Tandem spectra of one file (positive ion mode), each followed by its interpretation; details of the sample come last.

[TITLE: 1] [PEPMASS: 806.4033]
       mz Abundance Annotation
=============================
  245.111       999
  489.233       472
  246.116       178
  316.164       168
  560.271       161
  217.129       153
  490.231       124
  806.408        97 C41H56N7O10+ (precursor)
  120.080        81 C8H10N+
  318.180        76
  562.292        73
  392.177        69
  215.135        69
  247.142        62 C14H19N2O2+
  393.191        57
  229.153        47 C11H21N2O3+
  534.304        45
  203.098        43
  415.229        38
  159.084        38
  561.281        37
  212.097        37
//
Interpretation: Tentatively CC(NC(=O)C(NC(=O)C(N)Cc1ccccc1)C(C)C)C(=O)N1CCCC1C(=O)NC(Cc1ccccc1)C(=O)N1CCCC1C(=O)NC(CCC(=O)O)C(=O)O or a related isomer (C41H55N7O10, [M+H]+). Likely class: Carboxylic acids and derivatives. Estimated probability 0.58. tR 235 s.
Candidates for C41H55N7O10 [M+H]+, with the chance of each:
CC(NC(=O)C(NC(=O)C(N)Cc1ccccc1)C(C)C)C(=O)N1CCCC1C(=O)NC(Cc1ccccc1)C(=O)N1CCCC1C(=O)NC(CCC(=O)O)C(=O)O 0.58
other 0.42

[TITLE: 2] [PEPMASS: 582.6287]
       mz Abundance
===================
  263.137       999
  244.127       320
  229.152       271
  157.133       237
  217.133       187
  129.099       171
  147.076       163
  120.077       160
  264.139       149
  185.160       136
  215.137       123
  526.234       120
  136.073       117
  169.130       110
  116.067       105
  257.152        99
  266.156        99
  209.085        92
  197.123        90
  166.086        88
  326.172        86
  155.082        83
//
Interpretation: Small ions: 157.133 C8H17N2O+. tR 238 s.

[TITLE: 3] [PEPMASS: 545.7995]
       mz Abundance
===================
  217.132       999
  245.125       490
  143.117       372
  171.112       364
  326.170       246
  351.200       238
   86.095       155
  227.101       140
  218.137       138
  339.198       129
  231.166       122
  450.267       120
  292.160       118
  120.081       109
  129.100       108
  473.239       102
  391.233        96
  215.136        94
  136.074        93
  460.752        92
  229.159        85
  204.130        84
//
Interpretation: Small ions: 86.095 C5H12N+. tR 238 s.

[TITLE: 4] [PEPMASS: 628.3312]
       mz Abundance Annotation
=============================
  136.074       999 C8H10NO+
  249.157       776 C14H21N2O2+
  193.094       365
  334.173       298 C17H24N3O4+
  277.154       291
  221.092       232
  295.161       118
  132.101        93 C6H14NO2+
  250.160        73
  335.177        71
  194.099        69
  278.155        59
  137.078        56
  171.109        56
  469.234        53
  296.169        49
  352.181        48
  240.136        46 C16H18NO+
  188.150        45
   86.097        43 C5H12N+
  229.152        42 C11H21N2O3+
  226.113        40
//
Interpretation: Tentatively CC(C)CC(NC(=O)C(Cc1ccc(O)cc1)NC(=O)CNC(=O)C(CC(C)C)NC(=O)C(N)Cc1ccc(O)cc1)C(=O)O or a related isomer (C32H45N5O8, [M+H]+). Likely class: Polypeptides. Estimated probability 0.52. tR 239 s.
Candidates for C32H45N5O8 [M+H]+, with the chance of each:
CC(C)CC(NC(=O)C(Cc1ccc(O)cc1)NC(=O)CNC(=O)C(CC(C)C)NC(=O)C(N)Cc1ccc(O)cc1)C(=O)O 0.41
CCC(C)C(NC(=O)C(N)Cc1ccc(O)cc1)C(=O)NCC(=O)NC(Cc1ccc(O)cc1)C(=O)NC(CC(C)C)C(=O)O (in silico) 0.05
other 0.54

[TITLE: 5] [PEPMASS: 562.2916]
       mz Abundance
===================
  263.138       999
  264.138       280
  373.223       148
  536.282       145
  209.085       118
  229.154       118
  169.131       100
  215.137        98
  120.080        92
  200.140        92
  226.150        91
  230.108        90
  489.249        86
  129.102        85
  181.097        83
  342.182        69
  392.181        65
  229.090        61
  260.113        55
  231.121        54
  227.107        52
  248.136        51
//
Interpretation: Small ions: 129.102 C6H13N2O+, 120.080 C8H10N+. tR 240 s.

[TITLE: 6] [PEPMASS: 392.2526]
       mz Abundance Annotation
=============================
  120.079       999 C8H10N+
  121.085       204
  233.164       126 C14H21N2O+ loss of C7H13NO3
  149.020        90
  103.055        67   C8H7+
   85.081        51
  168.011        41
  143.091        38
   86.094        36
  390.230        36
  310.081        35
  159.091        34
  185.056        33
  271.097        32
  245.181        31
  146.056        30
  297.857        30
  130.101        29
//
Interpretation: Tentatively Phe-Ile-Leu, CCC(C)C(NC(=O)C(N)Cc1ccccc1)C(=O)NC(CC(C)C)C(=O)O or a related isomer (C21H33N3O4, [M+H]+). Likely class: Polypeptides. Estimated probability 0.52. tR 246 s.

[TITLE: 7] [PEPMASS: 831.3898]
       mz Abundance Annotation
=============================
  358.195       999
  311.136       246 C18H19N2O3+
  227.101       228
  521.256       167
  359.197       147
  283.141       102 C17H19N2O2+
  136.074        75 C8H10NO+
  243.131        53
  474.200        51
  261.141        50
  199.104        48
  522.262        42
  229.152        39
  831.393        35 C43H55N6O11+ (precursor)
  312.142        34
  390.164        33
  340.184        30
  392.192        29
  323.169        24
  228.105        23
  360.204        20
//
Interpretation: Tentatively CC(C)CC(NC(=O)C(CCC(=O)O)NC(=O)C1CCCN1C(=O)C(Cc1ccc(O)cc1)NC(=O)C(Cc1ccccc1)NC(=O)C(N)Cc1ccc(O)cc1)C(=O)O or a related isomer (C43H54N6O11, [M+H]+). Likely class: Polypeptides. Estimated probability 0.52. tR 251 s.
Candidates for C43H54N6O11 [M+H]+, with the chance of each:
CC(C)CC(NC(=O)C(CCC(=O)O)NC(=O)C1CCCN1C(=O)C(Cc1ccc(O)cc1)NC(=O)C(Cc1ccccc1)NC(=O)C(N)Cc1ccc(O)cc1)C(=O)O 0.38
other 0.62

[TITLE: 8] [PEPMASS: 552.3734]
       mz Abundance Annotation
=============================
  229.152       999 C11H21N2O3+
  183.146       535
  211.141       505 C11H19N2O2+
  230.154       161
  324.225       113 C17H30N3O3+
  212.143        88
  306.212        60
  136.077        54
  226.114        47
  263.135        44 C14H19N2O3+
  173.126        39
  342.236        33
  155.032        33
  143.117        31
  187.108        31
  261.167        31
  134.094        30
  337.227        30
  343.174        30
  144.080        29
  195.073        28
  226.164        28
//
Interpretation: C28H50N5O6+; most likely C28H49N5O6 as [M+H]+. No structure assigned. Estimated probability 0.78. tR 251 s.
Candidates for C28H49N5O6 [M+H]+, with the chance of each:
CC(C)CC(N)C(=O)N1CCCC1C(=O)NC(CC(C)C)C(=O)N1CCCC1C(=O)NC(CC(C)C)C(=O)O 0.15
CCC(C)C(N)C(=O)N1CCCC1C(=O)NC(C(=O)N1CCCC1C(=O)NC(C(=O)O)C(C)CC)C(C)CC (in silico) 0.03
other 0.82

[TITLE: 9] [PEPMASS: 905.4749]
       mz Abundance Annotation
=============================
  344.178       999
  588.296       746
  905.467       237 C46H65N8O11+ (precursor)
  659.339       204
  589.300       190
  345.183       158
  562.300       155
  318.181        94
  227.101        93
  245.126        90 C14H17N2O2+
  247.135        76
  217.130        72 C13H17N2O+
  563.303        65
  660.341        57
  415.233        56
  316.161        50
  199.105        49
  358.197        48
  534.308        48
  215.138        44 C10H19N2O3+
  229.155        42 C16H21O+
  120.080        41 C8H10N+
//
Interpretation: Tentatively CC(NC(=O)C(NC(=O)C(N)Cc1ccccc1)C(C)C)C(=O)N1CCCC1C(=O)NC(Cc1ccccc1)C(=O)N1CCCC1C(=O)NC(CCC(=O)O)C(=O)NC(C(=O)O)C(C)C or a related isomer (C46H64N8O11, [M+H]+). Likely class: Carboxylic acids and derivatives. Estimated probability 0.65. tR 254 s.
Candidates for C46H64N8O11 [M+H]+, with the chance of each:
CC(NC(=O)C(NC(=O)C(N)Cc1ccccc1)C(C)C)C(=O)N1CCCC1C(=O)NC(Cc1ccccc1)C(=O)N1CCCC1C(=O)NC(CCC(=O)O)C(=O)NC(C(=O)O)C(C)C 0.65
other 0.35

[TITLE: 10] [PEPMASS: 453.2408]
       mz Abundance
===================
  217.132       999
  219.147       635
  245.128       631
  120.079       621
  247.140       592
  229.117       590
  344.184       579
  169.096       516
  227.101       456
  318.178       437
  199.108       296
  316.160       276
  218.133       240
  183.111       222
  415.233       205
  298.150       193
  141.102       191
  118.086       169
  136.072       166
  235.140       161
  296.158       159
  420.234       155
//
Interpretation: Small ions: 118.086 C5H12NO2+. tR 256 s.

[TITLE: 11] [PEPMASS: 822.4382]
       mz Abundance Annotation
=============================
  360.191       999
  300.191       809
  245.127       644 C14H17N2O2+
  201.120       418
  217.133       296 C13H17N2O+
  523.253       279
  361.194       240
  263.137       223 C14H19N2O3+
  463.255       180
  408.186       158
  301.191       146
  822.433       130 C42H60N7O10+ (precursor)
  261.118        96
  229.155        86
  708.388        86
  524.259        86
  246.131        70
  116.065        68
  235.141        67 C13H19N2O2+
  560.302        67
  288.115        65
  479.260        64
//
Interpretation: C42H60N7O10+; most likely C42H59N7O10 as [M+H]+. No structure assigned. Likely class: Carboxylic acids and derivatives. Estimated probability 0.87. tR 256 s.
Candidates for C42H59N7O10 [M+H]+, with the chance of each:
CC(C)CC(NC(=O)C(N)CO)C(=O)NC(C(=O)NC(Cc1ccc(O)cc1)C(=O)N1CCCC1C(=O)NC(Cc1ccccc1)C(=O)N1CCCC1C(=O)O)C(C)C (in silico) 0.11
CCC(C)C(NC(=O)C(N)CO)C(=O)NC(C(=O)NC(Cc1ccc(O)cc1)C(=O)N1CCCC1C(=O)NC(Cc1ccccc1)C(=O)N1CCCC1C(=O)O)C(C)C (in silico) 0.04
other 0.85

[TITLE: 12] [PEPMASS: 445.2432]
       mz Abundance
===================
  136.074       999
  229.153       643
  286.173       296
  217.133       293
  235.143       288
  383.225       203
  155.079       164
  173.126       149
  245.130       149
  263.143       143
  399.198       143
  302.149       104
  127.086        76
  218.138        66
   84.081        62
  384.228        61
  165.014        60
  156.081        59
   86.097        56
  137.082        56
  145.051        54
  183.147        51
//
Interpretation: Neutral losses: C2H6O to 399.198. Small ions: 86.097 C5H12N+, 84.081 C5H10N+. tR 256 s.

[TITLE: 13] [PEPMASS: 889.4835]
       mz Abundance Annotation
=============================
  383.229       999
  627.353       431
  889.486       270
  229.155       200
  384.234       140
  628.351       130
  360.191       109
  286.174        66
  245.129        62
  661.335        54
  292.135        52
  263.139        51 C19H19O+
  530.303        46
  199.178        43 C11H23N2O+
  235.148        43
  790.421        38
  441.255        36
  604.317        33
  217.133        33
  647.325        32
  361.197        31
  399.199        31
//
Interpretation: C46H65N8O10+; most likely C46H64N8O10 as [M+H]+. No structure assigned. Estimated probability 0.75. tR 257 s.
Candidates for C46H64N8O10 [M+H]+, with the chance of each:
CCC(C)C(NC(=O)C1CCCN1C(=O)CNC(=O)C1CCCN1C(=O)C(Cc1ccccc1)NC(=O)C1CCCN1C(=O)C(Cc1ccc(O)cc1)NC(=O)C(N)C(C)C)C(=O)O 0.17
other 0.83

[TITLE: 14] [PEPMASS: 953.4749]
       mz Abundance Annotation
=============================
  245.112       999
  489.236       959
  953.480       299
  709.372       251
  560.274       235
  394.213       230
  490.238       190
  465.250       140
  246.113       117
  710.375       102
  466.256        88
  562.318        74
  392.178        67
  295.135        64
  316.162        63 C17H22N3O3+
  561.276        62
  491.237        60
  120.078        60
  217.134        39
  247.124        38
  534.314        36
  395.213        36
//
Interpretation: Tentative composition C50H65N8O11+. Estimated probability 0.66. tR 261 s.
Candidates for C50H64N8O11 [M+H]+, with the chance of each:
CC(NC(=O)C(NC(=O)C(Cc1ccccc1)NC(=O)C(N)Cc1ccccc1)C(C)C)C(=O)N1CCCC1C(=O)NC(Cc1ccccc1)C(=O)N1CCCC1C(=O)NC(CCC(=O)O)C(=O)O (in silico) 0.12
other 0.88

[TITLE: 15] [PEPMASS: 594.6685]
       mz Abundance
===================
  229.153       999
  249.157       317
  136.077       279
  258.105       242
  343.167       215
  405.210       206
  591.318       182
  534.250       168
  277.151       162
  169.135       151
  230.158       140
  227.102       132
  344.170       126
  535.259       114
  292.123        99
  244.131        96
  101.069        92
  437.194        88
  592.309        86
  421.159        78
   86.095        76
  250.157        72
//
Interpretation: Small ions: 101.069 C4H9N2O+, 86.095 C5H12N+. tR 264 s.

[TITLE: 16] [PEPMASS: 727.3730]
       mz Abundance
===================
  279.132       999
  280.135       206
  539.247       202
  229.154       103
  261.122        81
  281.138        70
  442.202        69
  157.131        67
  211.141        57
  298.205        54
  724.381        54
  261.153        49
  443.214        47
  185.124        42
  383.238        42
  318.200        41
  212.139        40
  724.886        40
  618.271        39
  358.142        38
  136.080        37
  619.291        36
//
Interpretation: Unknown. tR 266 s.

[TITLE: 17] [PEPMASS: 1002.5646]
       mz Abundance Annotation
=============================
  383.230       999
 1002.565       675 C52H76N9O11+ (precursor)
  627.349       662
  628.352       213
  384.232       212
  790.415       180
  229.154       163
  376.222        61
  620.337        58
  217.131        53 C13H17N2O+
  592.349        52
  629.363        52
  791.448        51
  473.281        51
  388.187        50
  408.182        48
  385.233        47
  245.131        46
  380.197        45
  399.200        40
  609.346        40
  774.414        40
//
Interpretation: C52H76N9O11+; most likely C52H75N9O11 as [M+H]+. No structure assigned. Estimated probability 0.86. tR 266 s.

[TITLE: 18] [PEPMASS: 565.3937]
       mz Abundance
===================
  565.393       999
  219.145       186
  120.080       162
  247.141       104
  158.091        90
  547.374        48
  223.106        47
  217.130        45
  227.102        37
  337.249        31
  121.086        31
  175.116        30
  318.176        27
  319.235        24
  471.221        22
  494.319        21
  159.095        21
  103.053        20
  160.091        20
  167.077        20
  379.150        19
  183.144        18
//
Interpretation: Small ions: 120.080 C8H10N+, 103.053 C8H7+. tR 276 s.

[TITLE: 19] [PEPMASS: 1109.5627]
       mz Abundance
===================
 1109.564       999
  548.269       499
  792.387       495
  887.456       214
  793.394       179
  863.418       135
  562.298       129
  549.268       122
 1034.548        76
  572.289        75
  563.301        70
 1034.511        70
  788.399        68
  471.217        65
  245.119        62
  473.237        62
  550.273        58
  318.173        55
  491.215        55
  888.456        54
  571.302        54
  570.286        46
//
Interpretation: Tentative composition C57H77N10O13+. Estimated probability 0.69. tR 277 s.
Candidates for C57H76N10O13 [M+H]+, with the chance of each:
CC(NC(=O)C(NC(=O)C(N)Cc1ccccc1)C(C)C)C(=O)N1CCCC1C(=O)NC(Cc1ccccc1)C(=O)N1CCCC1C(=O)NC(CCC(=O)O)C(=O)NC(C(=O)NC(Cc1ccccc1)C(=O)NCC(=O)O)C(C)C 0.14
other 0.86

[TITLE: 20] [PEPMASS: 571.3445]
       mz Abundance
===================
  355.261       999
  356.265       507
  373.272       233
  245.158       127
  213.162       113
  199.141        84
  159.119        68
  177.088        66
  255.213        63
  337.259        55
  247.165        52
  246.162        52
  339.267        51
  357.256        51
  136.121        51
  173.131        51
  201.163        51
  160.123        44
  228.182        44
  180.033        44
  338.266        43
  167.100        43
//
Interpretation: Ion formula C30H51O10+; adduct and structure open. This scan alone may not settle the call. Some main peaks are unassigned, so the spectrum may be mixed. tR 301 s.

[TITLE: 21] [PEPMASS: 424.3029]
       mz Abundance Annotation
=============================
  353.245       999 C24H33O2+ loss of H9NO3
  335.235       580 C24H31O+ loss of H11NO4
  245.151       370
  317.224       349
  235.145       292
  271.165       219
  253.155       219
  354.250       211
  371.254       209 C24H35O3+ loss of 2 H2O + NH3
  225.163       186 C17H21+ loss of C7H21NO5
  185.130       167 C14H17+
  227.141       157 C16H19O+ loss of C8H23NO4
  209.131       153 C16H17+
  211.145       141 C16H19+
  297.180       141
  199.146       137 C15H19+
  197.132       129 C15H17+
  157.099       123 C12H13+
  143.086       121
  285.185       120
  145.101       116 C11H13+
  171.115       111 C13H15+
//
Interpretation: [M+NH4]+ of C24H38O5; best candidate, uncertain: 7-Ketodeoxycholic acid, CC(CCC(=O)O)C1CCC2C3C(=O)CC4CC(O)CCC4(C)C3CC(O)C12C. Likely class: Steroids and steroid derivatives. Estimated probability 0.65. tR 306 s.
Candidates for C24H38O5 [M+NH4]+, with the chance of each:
7-Ketodeoxycholic acid, CC(CCC(=O)O)C1CCC2C3C(=O)CC4CC(O)CCC4(C)C3CC(O)C12C 0.65
other 0.35

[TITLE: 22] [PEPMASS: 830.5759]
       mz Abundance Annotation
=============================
  353.246       999 C24H33O2+
  389.266       958 C24H37O4+
  424.304       608 C24H42NO5+
  371.256       393 C24H35O3+
  390.269       244
  354.247       208
  429.259       188 C26H37O5+
  335.236       186
  425.304       149
  407.277        93 C24H39O5+
  372.260        83
  447.269        58 C26H39O6+
  271.168        55 C18H23O2+
  336.237        46
  391.272        44
  426.310        26
  355.250        24
  245.151        22
  408.285        22
//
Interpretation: Likely 3-alpha-7-beta-12-keto, CC(CCC(=O)O)C1CCC2C3C(O)CC4CC(O)CCC4(C)C3CC(=O)C12C (C24H38O5, [2M+NH4]+). Likely class: Steroids and steroid derivatives. This ion alone may not settle the call. Estimated probability 0.74. tR 307 s.

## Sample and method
Organism or sample type: Mus musculus
Instrument: maXis
Preparation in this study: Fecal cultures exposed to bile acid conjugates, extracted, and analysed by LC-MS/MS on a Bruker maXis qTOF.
Treatment: Ile-conjugated bile acid
Dose: 25 uM
Material: fecal culture
Method: LC-MS maXis
Title: Fecul Cultures with Microbially Conjugated Bile Acids
MassIVE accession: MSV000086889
